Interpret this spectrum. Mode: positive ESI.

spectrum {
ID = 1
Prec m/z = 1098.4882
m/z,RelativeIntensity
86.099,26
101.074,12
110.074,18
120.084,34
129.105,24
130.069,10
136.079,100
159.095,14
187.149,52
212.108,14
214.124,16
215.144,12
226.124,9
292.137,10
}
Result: Unknown. Observed at 5.0 min.

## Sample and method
Sample origin: Homo sapiens
Acquired on: maXis
Time: time point 9
Material: saliva
Extract: methanol
Dataset: SEED - Saliva Metabolomics
MassIVE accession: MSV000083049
